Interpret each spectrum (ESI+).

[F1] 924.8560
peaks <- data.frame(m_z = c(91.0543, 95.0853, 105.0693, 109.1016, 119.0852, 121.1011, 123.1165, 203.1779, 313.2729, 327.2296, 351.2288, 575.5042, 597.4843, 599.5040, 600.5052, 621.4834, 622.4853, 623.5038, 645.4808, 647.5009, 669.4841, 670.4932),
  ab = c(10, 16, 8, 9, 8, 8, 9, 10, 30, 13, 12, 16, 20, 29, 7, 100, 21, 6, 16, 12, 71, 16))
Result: Small ions: 123.1165 C9H15+, 121.1011 C9H13+, 119.0852 C9H11+, 109.1016 C8H13+, 105.0693 C8H9+, 95.0853 C7H11+, 91.0543 C7H7+. tR 69.8 min.

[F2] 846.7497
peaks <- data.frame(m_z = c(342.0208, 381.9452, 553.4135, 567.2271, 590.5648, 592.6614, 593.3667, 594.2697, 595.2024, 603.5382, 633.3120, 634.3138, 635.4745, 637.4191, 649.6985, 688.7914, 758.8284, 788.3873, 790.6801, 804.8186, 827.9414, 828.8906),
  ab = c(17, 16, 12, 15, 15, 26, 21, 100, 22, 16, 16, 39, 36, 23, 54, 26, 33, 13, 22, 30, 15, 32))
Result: Ion formula probably C53H100NO6+. tR 70.1 min.

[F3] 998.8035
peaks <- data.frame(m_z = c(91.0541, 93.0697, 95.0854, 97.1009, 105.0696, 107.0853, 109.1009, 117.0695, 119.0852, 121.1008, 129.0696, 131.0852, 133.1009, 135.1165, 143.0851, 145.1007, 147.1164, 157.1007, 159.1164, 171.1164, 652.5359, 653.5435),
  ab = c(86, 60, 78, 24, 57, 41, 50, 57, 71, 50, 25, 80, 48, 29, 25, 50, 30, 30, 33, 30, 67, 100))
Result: Ion formula probably C65H106NO6+. What was isolated is the M+2 isotope of that ion. tR 70.1 min.

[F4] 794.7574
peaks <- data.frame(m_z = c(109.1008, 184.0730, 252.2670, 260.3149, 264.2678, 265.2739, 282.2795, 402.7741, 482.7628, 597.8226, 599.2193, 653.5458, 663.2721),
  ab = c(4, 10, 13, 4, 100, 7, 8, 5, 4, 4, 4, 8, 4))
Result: Ion formula probably C50H100NO5+. A better scan would help confirm this. tR 70.1 min.
Assigned peaks: 109.1008 C8H13+; 184.0730 C9H12O4+•; 252.2670 C17H34N+; 264.2678 C18H34N+; 282.2795 C18H36NO+

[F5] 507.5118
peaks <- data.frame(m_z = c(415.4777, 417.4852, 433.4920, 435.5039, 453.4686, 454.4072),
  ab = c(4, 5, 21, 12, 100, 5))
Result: Ion formula probably C34H67O2+. A better scan would help confirm this. tR 70.3 min.

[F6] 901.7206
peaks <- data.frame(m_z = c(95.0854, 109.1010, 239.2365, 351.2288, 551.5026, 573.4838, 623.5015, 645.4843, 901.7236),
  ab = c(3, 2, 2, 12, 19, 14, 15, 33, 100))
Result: Ion formula probably C57H98NaO6+. tR 70.4 min.
Assigned peaks: 95.0854 C7H11+; 109.1010 C8H13+; 239.2365 C16H31O+; 351.2288 C22H32NaO2+; 551.5026 C35H67O4+; 573.4838 C35H66NaO4+; 645.4843 C41H66NaO4+; 901.7236 C57H98NaO6+ precursor

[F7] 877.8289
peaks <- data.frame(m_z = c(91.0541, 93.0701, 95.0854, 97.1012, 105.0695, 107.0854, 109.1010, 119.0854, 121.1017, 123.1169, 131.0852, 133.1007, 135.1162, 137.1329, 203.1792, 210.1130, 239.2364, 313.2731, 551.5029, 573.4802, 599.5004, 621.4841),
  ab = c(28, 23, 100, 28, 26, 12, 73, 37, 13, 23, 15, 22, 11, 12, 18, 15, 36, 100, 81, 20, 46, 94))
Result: Ion formula probably C55H109N2O5+. Another ion of the same compound would help confirm this. tR 70.6 min.
Assigned peaks: 91.0541 C7H7+; 93.0701 C7H9+; 95.0854 C7H11+; 97.1012 C7H13+; 105.0695 C8H9+; 107.0854 C8H11+; 109.1010 C8H13+; 119.0854 C9H11+; 121.1017 C9H13+; 123.1169 C9H15+; 131.0852 C10H11+; 133.1007 C10H13+; 135.1162 C10H15+; 137.1329 C10H17+; 203.1792 C15H23+; 239.2364 C16H31O+; 313.2731 C19H37O3+; 551.5029 C35H67O4+

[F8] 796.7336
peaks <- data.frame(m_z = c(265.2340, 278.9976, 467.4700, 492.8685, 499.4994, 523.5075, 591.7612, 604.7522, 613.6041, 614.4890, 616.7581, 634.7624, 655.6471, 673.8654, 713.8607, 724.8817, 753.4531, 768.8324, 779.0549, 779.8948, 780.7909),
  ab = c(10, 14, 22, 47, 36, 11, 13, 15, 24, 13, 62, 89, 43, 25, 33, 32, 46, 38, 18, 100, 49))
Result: Ion formula probably C49H98NO6+. tR 70.7 min.

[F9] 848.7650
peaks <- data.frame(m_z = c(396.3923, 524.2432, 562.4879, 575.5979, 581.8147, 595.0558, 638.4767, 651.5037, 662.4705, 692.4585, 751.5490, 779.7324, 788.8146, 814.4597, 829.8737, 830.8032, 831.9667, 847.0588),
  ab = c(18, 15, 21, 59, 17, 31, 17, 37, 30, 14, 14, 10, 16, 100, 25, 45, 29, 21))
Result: Composition C53H102NO6+; not identified further. A better scan would help confirm this. tR 70.7 min.

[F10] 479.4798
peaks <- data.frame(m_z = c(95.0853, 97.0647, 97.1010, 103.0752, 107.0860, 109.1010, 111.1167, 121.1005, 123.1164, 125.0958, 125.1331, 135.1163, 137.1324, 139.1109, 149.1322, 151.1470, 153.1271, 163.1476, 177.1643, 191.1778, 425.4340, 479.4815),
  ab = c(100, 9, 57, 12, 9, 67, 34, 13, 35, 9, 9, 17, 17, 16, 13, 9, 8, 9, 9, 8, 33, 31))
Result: Ion formula probably C32H63O2+. tR 70.7 min.
Assigned peaks: 95.0853 C7H11+; 97.0647 C6H9O+; 97.1010 C7H13+; 103.0752 C5H11O2+; 107.0860 C8H11+; 109.1010 C8H13+; 111.1167 C8H15+; 121.1005 C9H13+; 123.1164 C9H15+; 125.0958 C8H13O+; 125.1331 C9H17+; 135.1163 C10H15+; 137.1324 C10H17+; 139.1109 C9H15O+; 149.1322 C11H17+; 151.1470 C11H19+; 153.1271 C10H17O+; 163.1476 C12H19+; 177.1643 C13H21+; 425.4340 C28H57O2+ (loss of C4H6); 479.4815 C32H63O2+ precursor

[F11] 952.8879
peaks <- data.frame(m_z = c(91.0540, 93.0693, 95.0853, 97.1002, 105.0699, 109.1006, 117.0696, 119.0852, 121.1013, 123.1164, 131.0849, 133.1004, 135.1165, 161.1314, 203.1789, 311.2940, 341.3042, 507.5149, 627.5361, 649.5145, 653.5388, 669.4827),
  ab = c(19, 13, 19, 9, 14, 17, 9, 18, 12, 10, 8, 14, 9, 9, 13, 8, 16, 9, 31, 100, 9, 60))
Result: Small ions: 161.1314 C12H17+, 135.1165 C10H15+, 133.1004 C10H13+, 131.0849 C10H11+, 123.1164 C9H15+, 121.1013 C9H13+, 119.0852 C9H11+, 117.0696 C9H9+, 109.1006 C8H13+, 105.0699 C8H9+, 95.0853 C7H11+, 93.0693 C7H9+, 91.0540 C7H7+. Often a marker: 91.0540 (benzyl or tropylium); isomers are possible. tR 70.7 min.

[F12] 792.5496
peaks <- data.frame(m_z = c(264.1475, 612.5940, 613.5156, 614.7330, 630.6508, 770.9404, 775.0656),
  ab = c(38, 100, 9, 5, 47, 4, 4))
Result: Composition C45H79NO8P+; not identified further. A better scan would help confirm this. tR 70.8 min.

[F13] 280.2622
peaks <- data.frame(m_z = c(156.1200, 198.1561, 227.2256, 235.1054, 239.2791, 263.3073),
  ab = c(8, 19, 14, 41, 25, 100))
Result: Ion formula probably C18H34NO+. Some main peaks are unassigned, so the spectrum may be mixed. tR 70.8 min.

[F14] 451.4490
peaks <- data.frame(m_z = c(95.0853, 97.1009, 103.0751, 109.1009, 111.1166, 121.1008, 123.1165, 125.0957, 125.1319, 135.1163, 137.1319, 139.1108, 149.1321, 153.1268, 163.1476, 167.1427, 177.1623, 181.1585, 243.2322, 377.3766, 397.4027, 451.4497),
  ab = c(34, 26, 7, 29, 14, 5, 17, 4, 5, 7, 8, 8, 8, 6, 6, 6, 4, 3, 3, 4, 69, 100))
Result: Formula candidates: C30H59O2+, score 0.89. Assuming C30H59O2+: assigned ions: 397.4027 C26H53O2+, 377.3766 C26H49O+, 243.2322 C15H31O2+, 181.1585 C12H21O+, 167.1427 C11H19O+, 163.1476 C12H19+, 153.1268 C10H17O+, 149.1321 C11H17+, 139.1108 C9H15O+, 137.1319 C10H17+, 135.1163 C10H15+, 125.1319 C9H17+, 125.0957 C8H13O+, 123.1165 C9H15+, 121.1008 C9H13+, 111.1166 C8H15+, 109.1009 C8H13+, 103.0751 C5H11O2+, 97.1009 C7H13+, 95.0853 C7H11+. tR 71.0 min.

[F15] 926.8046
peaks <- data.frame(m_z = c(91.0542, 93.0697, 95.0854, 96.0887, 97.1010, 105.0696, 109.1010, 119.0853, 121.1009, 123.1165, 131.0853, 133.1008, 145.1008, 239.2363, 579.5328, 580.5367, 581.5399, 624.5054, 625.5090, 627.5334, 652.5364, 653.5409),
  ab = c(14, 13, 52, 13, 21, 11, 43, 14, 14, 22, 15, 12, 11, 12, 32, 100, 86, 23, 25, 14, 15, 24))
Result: Composition C59H106NO6+; not identified further. Likely class: Glycerolipids. What was isolated is the M+2 isotope of that ion. tR 71.1 min.

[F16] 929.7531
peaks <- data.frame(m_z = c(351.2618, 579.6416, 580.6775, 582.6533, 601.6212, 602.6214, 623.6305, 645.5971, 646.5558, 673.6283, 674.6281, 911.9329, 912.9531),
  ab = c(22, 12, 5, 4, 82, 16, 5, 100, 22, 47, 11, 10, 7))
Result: Ion formula probably C59H102NaO6+. tR 71.2 min.
Assigned peaks: 579.6416 C40H83O+; 623.6305 C41H83O3+; 645.5971 C46H77O+; 673.6283 C48H81O+

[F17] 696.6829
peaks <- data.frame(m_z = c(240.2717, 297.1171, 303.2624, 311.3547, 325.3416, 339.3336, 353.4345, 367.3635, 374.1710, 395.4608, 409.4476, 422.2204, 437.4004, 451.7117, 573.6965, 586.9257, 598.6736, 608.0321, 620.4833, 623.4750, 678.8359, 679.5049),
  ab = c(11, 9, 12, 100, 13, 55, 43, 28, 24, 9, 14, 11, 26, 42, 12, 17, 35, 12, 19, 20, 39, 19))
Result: Ion formula probably C44H90NO4+. tR 71.2 min.

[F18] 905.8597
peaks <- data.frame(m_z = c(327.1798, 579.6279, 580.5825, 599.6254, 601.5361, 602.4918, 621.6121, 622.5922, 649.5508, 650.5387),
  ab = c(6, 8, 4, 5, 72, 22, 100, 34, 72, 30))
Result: Ion formula probably C57H113N2O5+. Another ion of the same compound would help confirm this. tR 71.4 min.

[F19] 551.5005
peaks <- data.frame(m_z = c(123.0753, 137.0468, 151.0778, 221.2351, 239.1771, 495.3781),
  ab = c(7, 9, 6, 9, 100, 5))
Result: Composition C35H67O4+; not identified further. A better scan would help confirm this. tR 71.5 min.

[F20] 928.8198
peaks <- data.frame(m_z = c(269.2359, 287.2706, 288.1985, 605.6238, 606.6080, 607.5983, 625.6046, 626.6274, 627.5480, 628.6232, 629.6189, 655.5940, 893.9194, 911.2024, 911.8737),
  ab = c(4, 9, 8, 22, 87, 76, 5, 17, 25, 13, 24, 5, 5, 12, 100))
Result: Ion formula probably C59H108NO6+. What was isolated is the M+2 isotope of that ion. tR 71.5 min.

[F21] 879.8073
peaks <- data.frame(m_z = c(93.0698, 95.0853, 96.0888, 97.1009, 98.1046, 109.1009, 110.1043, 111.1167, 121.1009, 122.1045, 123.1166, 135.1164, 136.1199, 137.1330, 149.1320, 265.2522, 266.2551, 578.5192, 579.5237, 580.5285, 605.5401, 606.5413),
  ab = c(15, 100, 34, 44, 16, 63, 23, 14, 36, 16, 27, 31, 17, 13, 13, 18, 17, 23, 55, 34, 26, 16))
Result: Ion formula probably C54H107N2O6+. A better scan would help confirm this. tR 71.5 min.
Assigned peaks: 93.0698 C7H9+; 95.0853 C7H11+; 97.1009 C7H13+; 109.1009 C8H13+; 111.1167 C8H15+; 121.1009 C9H13+; 123.1166 C9H15+; 135.1164 C10H15+; 137.1330 C10H17+; 149.1320 C11H17+; 265.2522 C18H33O+; 580.5285 C36H70NO4+

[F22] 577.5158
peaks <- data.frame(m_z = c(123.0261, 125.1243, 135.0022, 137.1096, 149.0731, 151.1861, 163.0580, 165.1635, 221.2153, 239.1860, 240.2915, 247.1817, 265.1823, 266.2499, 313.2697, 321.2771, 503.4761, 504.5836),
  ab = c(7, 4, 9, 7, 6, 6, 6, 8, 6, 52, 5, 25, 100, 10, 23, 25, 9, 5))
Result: Composition C37H69O4+; not identified further. A better scan would help confirm this. tR 71.5 min.

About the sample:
Organism or sample type: Mus musculus
MS platform: LTQ Orbitrap Velos
Study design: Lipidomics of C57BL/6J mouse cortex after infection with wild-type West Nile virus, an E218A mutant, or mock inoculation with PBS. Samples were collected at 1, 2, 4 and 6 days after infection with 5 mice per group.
Run details: treatment: West Nile virus E218A mutant; method: LC-MS/MS lipidomics, positive mode, C18 150 mm; strain: C57BL/6J; time: 6 days; material: brain cortex; extract: MPLEx chloroform/methanol, lipid phase
Dataset: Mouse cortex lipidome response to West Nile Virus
